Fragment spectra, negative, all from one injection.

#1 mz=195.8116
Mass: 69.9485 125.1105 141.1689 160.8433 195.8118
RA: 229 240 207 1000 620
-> Reads as inorganic or metal-containing ion. Estimated probability 0.65. RT = 30.3 min CE 53.

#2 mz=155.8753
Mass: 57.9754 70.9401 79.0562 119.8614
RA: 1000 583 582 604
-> Reads as inorganic or metal-containing ion. Estimated probability 0.65. RT = 30.6 min CE 53.

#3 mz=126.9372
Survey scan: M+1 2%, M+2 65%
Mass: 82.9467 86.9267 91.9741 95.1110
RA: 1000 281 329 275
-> Reads as inorganic or metal-containing ion. Estimated probability 0.65. RT = 31.4 min CE 53.

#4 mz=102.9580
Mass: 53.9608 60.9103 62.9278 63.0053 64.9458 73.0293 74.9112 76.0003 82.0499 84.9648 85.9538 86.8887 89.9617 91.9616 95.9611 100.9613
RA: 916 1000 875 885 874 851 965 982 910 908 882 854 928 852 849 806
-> Reads as inorganic or metal-containing ion. Estimated probability 0.65. The spectrum may be mixed. RT = 32.3 min CE 53.

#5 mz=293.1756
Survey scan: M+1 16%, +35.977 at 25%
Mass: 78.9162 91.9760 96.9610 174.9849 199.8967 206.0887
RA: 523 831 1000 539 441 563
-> Best ion formula, uncertain: C17H25O4-. Some main peaks are unassigned, so the spectrum may be mixed. RT = 32.3 min CE 53.

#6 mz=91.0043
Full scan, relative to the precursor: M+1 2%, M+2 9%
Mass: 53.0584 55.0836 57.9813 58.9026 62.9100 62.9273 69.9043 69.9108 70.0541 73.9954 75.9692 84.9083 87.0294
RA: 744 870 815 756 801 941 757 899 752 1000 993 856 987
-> Reads as inorganic or metal-containing ion. Estimated probability 0.65. RT = 32.4 min CE 53.

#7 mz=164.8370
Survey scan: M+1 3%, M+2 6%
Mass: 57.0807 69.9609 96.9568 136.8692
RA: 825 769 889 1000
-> Reads as inorganic or metal-containing ion. Estimated probability 0.65. RT = 32.4 min CE 53.

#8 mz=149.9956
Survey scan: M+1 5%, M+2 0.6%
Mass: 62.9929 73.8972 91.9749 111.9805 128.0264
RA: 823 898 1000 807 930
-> Reads as inorganic or metal-containing ion. Estimated probability 0.65. RT = 32.5 min CE 53.

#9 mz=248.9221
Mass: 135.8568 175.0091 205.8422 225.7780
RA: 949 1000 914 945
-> Reads as inorganic or metal-containing ion. Estimated probability 0.65. RT = 32.7 min CE 53.

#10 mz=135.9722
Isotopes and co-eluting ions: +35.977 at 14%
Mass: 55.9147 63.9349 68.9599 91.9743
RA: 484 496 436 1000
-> Reads as inorganic or metal-containing ion. Estimated probability 0.65. RT = 33.0 min CE 53.

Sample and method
Species: Rattus norvegicus
Acquired on: Thermo Q Exactive Orbitrap
Preparation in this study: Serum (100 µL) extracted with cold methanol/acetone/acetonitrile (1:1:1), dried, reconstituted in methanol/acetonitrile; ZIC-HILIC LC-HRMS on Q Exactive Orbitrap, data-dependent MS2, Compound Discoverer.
Dose: 15 mg/kg/day
Material: serum
Treatment: fluoxetine
Health: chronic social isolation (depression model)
Time: 3 weeks treatment
Dataset: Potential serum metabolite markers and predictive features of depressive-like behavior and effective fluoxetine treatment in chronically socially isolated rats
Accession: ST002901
